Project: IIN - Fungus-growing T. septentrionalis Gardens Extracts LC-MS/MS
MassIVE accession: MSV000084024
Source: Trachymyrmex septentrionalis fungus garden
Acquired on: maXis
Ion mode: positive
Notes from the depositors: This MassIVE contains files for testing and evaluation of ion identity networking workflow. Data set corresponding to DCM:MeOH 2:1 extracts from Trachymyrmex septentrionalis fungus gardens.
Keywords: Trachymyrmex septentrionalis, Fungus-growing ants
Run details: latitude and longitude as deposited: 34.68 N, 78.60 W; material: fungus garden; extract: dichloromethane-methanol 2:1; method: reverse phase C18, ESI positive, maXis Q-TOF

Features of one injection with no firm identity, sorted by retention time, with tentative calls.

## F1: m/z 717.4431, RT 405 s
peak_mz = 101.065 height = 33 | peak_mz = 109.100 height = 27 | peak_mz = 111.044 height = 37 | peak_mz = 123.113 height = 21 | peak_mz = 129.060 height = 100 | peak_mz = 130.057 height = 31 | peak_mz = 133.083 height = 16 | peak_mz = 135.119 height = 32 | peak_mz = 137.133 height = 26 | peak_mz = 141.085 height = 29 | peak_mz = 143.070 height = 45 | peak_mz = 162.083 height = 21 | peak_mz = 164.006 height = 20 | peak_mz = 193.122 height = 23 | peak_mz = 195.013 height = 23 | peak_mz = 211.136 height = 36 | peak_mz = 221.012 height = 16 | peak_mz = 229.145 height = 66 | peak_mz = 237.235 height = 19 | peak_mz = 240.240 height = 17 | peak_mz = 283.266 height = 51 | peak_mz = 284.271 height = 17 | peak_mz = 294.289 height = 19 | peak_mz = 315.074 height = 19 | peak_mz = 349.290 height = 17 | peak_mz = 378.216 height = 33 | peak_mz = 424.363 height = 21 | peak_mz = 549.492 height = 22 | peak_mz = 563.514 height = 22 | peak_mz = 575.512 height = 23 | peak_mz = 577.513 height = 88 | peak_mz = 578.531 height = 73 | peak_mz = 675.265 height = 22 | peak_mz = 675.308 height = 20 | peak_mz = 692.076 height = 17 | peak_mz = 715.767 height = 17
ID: Small ions: 137.133 C10H17+.

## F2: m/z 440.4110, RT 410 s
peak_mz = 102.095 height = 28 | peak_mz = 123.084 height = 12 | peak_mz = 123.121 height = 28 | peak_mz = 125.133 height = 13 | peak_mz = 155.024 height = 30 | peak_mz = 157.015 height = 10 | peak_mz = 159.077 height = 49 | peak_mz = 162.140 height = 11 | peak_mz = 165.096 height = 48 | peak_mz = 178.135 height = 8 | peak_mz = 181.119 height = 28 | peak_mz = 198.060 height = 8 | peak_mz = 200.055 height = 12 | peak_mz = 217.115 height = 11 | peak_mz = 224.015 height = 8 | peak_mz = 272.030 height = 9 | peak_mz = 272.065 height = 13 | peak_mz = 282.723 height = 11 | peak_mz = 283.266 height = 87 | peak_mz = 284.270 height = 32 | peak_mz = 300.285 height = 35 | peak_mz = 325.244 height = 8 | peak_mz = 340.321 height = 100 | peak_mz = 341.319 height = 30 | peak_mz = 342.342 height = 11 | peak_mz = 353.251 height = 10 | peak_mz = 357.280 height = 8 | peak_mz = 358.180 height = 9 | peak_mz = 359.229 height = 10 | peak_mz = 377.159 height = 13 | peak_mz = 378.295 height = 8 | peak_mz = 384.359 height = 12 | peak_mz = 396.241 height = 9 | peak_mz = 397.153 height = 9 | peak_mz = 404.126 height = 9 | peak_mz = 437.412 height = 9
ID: The ion is C27H54NO3+. This scan alone may not settle the call. Much of the strong signal is not assigned to this ion.

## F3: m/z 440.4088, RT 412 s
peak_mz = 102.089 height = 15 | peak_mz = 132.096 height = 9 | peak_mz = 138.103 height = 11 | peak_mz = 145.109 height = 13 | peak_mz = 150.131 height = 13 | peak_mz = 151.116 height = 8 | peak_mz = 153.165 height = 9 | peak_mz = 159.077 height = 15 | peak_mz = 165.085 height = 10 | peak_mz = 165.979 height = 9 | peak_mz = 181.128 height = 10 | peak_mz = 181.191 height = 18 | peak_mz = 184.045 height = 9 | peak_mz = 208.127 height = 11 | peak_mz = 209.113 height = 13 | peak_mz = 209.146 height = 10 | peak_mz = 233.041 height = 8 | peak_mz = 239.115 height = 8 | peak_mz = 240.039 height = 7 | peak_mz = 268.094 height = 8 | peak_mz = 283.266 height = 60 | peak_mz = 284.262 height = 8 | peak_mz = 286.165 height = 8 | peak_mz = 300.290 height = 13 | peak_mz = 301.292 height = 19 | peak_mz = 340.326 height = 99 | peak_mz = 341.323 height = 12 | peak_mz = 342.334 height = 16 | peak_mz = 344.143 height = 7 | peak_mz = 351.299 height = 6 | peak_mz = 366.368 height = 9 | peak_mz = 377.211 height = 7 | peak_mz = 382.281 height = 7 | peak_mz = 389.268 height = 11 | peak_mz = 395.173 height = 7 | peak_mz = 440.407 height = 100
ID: The ion is C27H54NO3+. This scan alone may not settle the call. Much of the strong signal is not assigned to this ion.

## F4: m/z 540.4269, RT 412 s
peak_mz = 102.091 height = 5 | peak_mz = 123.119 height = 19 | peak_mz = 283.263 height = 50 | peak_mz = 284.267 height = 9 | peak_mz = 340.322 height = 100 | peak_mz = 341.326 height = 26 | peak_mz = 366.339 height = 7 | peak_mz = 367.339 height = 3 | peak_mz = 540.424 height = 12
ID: C31H58NO6+; most likely C31H57NO6 as [M+H]+. No structure assigned. (p = 0.81).
Annotated peaks: 102.091 C5H12NO+ | 283.263 C18H35O2+ | 340.322 C21H42NO2+ | 366.339 C23H44NO2+ | 540.424 C31H58NO6+ (precursor)
Chance of each structure for C31H57NO6 [M+H]+: CCCCCCCCCCCCCCCC(=O)OCCN1C(C)(C)CC(OC(=O)CCC(=O)O)CC1(C)C (in silico) (23%) | none of these (77%)

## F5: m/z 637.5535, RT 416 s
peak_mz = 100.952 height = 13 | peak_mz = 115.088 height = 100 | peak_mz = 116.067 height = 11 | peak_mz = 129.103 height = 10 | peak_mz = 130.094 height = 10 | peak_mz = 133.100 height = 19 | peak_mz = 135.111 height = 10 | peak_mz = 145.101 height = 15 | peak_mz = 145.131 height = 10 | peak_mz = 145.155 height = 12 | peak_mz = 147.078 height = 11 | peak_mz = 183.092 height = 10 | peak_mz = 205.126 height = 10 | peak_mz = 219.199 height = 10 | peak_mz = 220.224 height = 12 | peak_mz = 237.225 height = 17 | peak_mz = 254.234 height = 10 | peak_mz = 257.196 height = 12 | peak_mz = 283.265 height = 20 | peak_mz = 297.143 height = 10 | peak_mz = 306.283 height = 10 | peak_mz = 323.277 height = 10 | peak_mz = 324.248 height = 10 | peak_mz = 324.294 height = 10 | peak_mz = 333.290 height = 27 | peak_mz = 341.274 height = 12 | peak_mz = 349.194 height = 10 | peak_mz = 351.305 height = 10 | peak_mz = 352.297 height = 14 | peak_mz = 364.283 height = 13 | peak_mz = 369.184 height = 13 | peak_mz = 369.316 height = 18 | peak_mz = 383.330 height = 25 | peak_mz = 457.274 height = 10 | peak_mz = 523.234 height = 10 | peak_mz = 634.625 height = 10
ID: Ion formula probably C38H73N2O5+. This scan alone may not settle the call. Much of the strong signal is not assigned to this ion.

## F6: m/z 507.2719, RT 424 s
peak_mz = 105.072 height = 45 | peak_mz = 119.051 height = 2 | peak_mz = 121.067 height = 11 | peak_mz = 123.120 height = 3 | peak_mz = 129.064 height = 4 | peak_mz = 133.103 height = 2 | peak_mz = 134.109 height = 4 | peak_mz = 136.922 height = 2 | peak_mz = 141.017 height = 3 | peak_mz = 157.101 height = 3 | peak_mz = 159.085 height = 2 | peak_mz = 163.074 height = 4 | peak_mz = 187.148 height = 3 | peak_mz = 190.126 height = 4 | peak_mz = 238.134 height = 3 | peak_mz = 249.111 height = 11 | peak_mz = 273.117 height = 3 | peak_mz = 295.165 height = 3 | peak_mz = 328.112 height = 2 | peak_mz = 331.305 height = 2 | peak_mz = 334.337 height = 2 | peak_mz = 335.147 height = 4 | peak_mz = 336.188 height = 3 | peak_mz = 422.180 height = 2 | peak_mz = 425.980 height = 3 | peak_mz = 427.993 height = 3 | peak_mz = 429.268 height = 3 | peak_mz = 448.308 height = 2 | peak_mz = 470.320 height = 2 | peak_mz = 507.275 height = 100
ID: Ion formula probably C29H40NaO6+. Another ion of the same compound would help confirm this.

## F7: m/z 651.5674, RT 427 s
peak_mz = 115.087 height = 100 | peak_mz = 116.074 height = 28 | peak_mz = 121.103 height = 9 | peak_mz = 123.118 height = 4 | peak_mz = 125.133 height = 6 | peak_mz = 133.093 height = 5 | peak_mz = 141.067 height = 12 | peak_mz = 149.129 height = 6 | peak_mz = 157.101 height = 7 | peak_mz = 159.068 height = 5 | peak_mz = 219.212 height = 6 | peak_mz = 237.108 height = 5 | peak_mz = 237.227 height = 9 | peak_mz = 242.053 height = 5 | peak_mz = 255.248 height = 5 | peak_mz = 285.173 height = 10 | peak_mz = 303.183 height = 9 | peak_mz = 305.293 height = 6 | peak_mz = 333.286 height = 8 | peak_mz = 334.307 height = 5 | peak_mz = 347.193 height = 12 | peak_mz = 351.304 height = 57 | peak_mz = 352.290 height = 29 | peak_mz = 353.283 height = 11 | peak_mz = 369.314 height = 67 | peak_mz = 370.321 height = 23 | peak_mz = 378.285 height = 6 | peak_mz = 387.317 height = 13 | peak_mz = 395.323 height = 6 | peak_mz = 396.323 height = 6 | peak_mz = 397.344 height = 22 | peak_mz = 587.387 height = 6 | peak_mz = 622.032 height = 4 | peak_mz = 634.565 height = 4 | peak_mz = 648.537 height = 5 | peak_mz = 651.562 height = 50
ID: Ion formula probably C39H75N2O5+. This scan alone may not settle the call. (p = 0.77).
Annotated peaks: 115.087 C5H11N2O+ | 125.133 C9H17+ | 141.067 C6H9N2O2+ | 149.129 C6H17N2O2+ | 157.101 C12H13+ | 219.212 C16H27+ | 305.293 C20H37N2+ | 351.304 C26H39+ | 353.283 C25H37O+ | 369.314 C21H41N2O3+ | 395.323 C23H43N2O3+ | 397.344 C23H45N2O3+ | 651.562 C39H75N2O5+ (precursor)
Chance of each structure for C39H74N2O5 [M+H]+: CCCCCCCCC=CCCCCCCCC(=O)OC(CCCCCCCC)CCCCCCC(=O)NC(CCCN)C(=O)O (14%) | CCCCCCC=CCCCCCCCC(=O)OC(CCCCCCCCC)CCCCCCCC(=O)NC(CCCN)C(=O)O (3%) | none of these (83%)

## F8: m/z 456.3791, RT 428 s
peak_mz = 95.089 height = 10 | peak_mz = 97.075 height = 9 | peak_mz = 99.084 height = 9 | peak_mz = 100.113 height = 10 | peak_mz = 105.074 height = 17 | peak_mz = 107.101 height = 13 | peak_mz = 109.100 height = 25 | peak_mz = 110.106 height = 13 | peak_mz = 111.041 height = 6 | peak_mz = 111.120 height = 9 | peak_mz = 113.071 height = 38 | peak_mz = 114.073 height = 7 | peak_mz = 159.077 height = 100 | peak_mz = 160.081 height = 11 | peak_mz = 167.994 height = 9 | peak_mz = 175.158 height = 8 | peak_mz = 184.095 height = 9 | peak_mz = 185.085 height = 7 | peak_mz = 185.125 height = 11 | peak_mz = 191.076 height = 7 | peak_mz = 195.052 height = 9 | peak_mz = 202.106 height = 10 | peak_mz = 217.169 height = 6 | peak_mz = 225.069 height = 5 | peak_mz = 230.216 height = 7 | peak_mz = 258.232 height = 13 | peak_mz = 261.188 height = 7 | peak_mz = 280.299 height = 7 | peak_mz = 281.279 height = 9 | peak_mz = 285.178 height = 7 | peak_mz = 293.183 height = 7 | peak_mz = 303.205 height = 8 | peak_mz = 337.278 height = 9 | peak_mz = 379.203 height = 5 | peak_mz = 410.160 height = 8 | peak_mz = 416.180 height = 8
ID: C25H50N3O4+; most likely C25H49N3O4 as [M+H]+. No structure assigned. Likely class: Carboxylic acids and derivatives. (p = 0.83).
Annotated peaks: 97.075 C5H9N2+ | 100.113 C6H14N+ | 109.100 C8H13+ | 113.071 C5H9N2O+ | 159.077 C6H11N2O3+ | 184.095 C9H14NO3+ | 202.106 C9H16NO4+ | 217.169 C14H21N2+ | 280.299 C19H38N+ | 285.178 C14H25N2O4+

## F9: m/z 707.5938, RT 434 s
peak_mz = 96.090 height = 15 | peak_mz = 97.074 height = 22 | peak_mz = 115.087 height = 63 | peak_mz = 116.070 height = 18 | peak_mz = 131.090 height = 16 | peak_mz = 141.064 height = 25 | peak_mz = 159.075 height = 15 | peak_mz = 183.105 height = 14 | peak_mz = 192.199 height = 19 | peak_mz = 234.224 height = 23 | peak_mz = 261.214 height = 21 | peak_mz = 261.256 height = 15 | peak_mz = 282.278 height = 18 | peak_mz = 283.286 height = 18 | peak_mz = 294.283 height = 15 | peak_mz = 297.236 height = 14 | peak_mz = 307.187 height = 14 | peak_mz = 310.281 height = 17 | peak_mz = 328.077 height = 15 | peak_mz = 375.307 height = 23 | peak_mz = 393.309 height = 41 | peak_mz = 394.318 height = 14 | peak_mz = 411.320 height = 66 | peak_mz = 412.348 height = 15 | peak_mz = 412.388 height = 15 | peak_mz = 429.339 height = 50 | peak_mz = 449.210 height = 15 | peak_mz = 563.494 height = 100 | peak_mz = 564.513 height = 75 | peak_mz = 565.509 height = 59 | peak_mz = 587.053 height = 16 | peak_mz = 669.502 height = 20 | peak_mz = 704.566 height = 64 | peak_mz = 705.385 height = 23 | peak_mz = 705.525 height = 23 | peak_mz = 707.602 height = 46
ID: Small ions: 116.070 C5H10NO2+, 115.087 C5H11N2O+.

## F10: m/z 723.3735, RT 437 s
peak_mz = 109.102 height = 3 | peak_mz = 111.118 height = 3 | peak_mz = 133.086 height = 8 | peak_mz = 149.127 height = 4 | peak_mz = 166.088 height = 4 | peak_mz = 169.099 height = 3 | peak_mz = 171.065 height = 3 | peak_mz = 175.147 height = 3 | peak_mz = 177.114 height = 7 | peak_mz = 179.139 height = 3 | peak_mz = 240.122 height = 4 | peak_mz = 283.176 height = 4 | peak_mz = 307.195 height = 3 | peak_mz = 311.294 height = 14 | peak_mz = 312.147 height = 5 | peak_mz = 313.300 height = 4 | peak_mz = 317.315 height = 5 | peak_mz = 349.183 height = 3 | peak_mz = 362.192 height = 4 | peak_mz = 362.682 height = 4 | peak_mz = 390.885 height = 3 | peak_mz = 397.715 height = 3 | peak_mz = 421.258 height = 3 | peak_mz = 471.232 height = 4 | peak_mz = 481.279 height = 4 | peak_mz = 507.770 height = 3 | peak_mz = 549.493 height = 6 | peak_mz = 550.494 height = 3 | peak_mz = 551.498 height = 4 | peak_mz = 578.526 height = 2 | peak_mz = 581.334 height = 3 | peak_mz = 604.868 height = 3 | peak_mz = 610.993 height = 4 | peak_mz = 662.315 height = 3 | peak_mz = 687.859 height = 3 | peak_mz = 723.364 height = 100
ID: Small ions: 149.127 C6H17N2O2+, 111.118 C8H15+, 109.102 C8H13+.

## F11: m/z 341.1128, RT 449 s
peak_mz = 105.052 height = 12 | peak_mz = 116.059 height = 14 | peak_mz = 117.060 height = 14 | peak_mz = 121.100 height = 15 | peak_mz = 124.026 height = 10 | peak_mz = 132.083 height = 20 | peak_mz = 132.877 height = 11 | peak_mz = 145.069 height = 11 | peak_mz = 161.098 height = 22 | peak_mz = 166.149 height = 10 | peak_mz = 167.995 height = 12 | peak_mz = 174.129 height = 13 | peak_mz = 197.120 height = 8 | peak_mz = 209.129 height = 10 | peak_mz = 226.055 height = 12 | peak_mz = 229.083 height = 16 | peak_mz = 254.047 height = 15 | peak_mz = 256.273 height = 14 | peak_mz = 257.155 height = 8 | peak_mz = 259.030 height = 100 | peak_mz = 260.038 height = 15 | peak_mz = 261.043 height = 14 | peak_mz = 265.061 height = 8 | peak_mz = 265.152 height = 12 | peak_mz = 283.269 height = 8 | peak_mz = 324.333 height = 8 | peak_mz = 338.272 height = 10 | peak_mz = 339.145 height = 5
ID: Ion formula probably C19H21N2S2+. This scan alone may not settle the call. Much of the strong signal is not assigned to this ion.

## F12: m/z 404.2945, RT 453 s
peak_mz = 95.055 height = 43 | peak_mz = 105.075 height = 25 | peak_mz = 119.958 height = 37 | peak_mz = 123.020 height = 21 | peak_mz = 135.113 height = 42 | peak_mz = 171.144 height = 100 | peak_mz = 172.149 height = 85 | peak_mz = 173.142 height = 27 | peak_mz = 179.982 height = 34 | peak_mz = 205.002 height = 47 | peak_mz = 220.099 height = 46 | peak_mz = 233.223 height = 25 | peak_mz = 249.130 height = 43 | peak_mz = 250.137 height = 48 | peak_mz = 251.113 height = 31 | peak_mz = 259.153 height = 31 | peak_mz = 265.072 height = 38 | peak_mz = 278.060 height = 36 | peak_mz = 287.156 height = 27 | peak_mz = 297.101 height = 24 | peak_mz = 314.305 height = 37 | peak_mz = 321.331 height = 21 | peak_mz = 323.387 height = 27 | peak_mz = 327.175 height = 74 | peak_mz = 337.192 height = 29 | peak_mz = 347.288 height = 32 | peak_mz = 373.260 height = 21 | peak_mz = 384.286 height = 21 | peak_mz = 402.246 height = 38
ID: Ion formula probably C26H39NNaO+. Another ion of the same compound would help confirm this. Much of the strong signal is not assigned to this ion.

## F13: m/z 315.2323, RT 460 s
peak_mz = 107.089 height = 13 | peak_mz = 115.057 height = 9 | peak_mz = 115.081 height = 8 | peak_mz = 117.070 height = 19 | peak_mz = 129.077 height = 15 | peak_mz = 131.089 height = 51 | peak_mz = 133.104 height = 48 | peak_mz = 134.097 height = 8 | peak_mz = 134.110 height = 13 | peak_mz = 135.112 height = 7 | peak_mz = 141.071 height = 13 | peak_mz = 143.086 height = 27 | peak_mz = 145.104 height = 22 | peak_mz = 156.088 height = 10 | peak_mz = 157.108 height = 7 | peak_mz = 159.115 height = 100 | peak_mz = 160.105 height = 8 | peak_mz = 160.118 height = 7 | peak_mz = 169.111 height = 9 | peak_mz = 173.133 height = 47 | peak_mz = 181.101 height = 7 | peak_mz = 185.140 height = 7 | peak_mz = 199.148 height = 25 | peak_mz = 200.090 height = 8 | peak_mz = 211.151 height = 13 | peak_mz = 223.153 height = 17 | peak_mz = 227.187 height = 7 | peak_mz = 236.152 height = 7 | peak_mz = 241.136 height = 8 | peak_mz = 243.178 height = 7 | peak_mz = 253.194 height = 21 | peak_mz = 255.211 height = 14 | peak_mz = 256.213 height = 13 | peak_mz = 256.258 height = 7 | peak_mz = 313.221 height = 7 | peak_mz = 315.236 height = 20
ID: Ion formula probably C21H31O2+. Much of the strong signal is not assigned to this ion.

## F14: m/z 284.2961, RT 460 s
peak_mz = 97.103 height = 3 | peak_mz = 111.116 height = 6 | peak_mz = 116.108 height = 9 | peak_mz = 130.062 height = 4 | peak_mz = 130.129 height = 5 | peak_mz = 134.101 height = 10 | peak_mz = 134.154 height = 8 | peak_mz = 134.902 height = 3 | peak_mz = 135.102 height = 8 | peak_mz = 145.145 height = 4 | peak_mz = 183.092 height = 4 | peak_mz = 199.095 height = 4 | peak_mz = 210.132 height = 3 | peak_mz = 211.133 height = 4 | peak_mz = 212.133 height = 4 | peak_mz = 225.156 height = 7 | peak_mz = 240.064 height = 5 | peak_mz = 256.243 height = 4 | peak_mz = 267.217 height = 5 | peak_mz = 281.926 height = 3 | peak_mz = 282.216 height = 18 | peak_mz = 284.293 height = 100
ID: Ion formula probably C18H38NO+. This scan alone may not settle the call.

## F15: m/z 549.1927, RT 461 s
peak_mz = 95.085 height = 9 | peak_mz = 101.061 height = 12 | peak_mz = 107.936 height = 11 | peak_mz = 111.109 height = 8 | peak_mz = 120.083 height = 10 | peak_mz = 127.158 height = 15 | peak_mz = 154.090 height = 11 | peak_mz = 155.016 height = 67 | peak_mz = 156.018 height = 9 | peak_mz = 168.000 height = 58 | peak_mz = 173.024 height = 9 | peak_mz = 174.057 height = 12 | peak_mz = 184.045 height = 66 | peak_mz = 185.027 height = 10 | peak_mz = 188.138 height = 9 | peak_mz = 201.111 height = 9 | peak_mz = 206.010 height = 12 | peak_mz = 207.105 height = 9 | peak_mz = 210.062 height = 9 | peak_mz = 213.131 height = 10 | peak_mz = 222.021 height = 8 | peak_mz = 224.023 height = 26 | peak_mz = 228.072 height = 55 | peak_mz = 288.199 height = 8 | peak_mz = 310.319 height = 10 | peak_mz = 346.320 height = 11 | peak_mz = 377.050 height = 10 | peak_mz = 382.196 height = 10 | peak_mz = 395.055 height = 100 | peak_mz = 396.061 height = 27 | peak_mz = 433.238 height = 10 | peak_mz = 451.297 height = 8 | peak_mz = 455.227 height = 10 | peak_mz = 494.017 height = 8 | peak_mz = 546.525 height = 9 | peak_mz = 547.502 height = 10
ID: C27H37N2O4S3+; most likely C27H36N2O4S3 as [M+H]+. No structure assigned. This scan alone may not settle the call. (p = 0.74).
Annotated peaks: 95.085 C7H11+ | 101.061 C5H9O2+ | 120.083 C5H14NS+ | 155.016 C7H7O2S+ | 174.057 C7H12NO2S+ | 184.045 C5H14NO2S2+ | 185.027 C8H9O3S+ | 201.111 C10H17O4+ | 206.010 C10H8NS2+ | 207.105 C9H19O3S+ | 210.062 C7H16NO2S2+ | 213.131 C12H21OS+ | 222.021 C10H8NO3S+ | 228.072 C7H18NO3S2+ | 288.199 C15H30NO2S+ | 395.055 C17H19N2O3S3+ | 455.227 C27H35O4S+

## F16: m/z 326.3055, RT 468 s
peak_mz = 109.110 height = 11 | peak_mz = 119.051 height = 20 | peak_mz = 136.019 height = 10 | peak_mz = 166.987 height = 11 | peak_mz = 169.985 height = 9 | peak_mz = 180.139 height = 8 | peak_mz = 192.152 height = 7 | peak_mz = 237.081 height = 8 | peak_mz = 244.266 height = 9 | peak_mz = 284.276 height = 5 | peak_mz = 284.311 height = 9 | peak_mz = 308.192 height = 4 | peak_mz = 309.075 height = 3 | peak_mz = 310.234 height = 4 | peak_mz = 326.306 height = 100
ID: Ion formula probably C20H40NO2+.
